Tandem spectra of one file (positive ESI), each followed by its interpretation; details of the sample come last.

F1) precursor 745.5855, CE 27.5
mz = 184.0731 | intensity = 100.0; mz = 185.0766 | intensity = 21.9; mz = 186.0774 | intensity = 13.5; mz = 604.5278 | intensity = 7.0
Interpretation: C41H82N2O7P+; most likely C41H81N2O7P as [M+H]+. No structure assigned. Elutes at 1070 s.

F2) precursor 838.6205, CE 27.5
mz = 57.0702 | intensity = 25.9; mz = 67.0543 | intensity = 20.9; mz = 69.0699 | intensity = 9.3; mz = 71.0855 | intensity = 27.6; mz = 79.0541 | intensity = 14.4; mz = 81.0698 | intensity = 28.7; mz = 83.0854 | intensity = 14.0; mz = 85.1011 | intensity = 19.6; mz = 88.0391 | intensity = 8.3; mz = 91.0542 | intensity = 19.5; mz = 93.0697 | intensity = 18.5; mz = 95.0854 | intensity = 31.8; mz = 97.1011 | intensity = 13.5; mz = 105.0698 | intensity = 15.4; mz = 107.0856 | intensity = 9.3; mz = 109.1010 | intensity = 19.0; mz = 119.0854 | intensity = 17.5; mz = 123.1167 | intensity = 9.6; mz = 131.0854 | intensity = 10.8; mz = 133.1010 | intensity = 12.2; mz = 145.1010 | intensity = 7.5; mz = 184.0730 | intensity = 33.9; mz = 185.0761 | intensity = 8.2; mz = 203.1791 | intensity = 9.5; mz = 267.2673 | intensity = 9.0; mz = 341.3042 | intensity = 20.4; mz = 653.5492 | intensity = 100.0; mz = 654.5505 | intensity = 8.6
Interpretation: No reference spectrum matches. No confident formula. Fragments with one fitting formula: 109.1010 C8H13+, 95.0854 C7H11+, 91.0542 C7H7+, 85.1011 C6H13+, 81.0698 C6H9+, 71.0855 C5H11+, 67.0543 C5H7+, 57.0702 C4H9+. Possible markers: 91.0542 (benzyl or tropylium). The spectrum may be mixed. Elutes at 1070 s.

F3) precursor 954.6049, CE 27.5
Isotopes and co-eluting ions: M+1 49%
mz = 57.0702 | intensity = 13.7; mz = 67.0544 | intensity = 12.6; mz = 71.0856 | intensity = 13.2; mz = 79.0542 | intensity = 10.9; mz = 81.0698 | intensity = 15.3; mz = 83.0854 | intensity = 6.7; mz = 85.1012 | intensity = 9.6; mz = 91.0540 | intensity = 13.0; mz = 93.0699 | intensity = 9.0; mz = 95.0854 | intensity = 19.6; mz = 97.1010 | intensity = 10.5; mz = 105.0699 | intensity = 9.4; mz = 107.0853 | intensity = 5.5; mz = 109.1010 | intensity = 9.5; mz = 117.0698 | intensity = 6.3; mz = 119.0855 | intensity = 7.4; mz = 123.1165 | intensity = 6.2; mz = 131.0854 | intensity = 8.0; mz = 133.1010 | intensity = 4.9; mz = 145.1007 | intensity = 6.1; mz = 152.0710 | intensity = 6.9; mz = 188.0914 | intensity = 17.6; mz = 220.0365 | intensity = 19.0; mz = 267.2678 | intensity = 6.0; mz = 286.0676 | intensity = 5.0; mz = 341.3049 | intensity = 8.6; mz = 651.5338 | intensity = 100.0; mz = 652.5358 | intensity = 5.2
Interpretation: Ion formula probably C49H90NNaO13P+. This ion alone may not settle the call. Elutes at 1071 s.

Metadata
Instrument: Thermo Q Exactive Orbitrap
Run details: method: positive mode; run type: pooled QC; genotype: WT; chromatography: Reversed phase; Imtakt Cadenza CD-C18 (150 x 2.1mm, 3um); sample source: Heart
Project: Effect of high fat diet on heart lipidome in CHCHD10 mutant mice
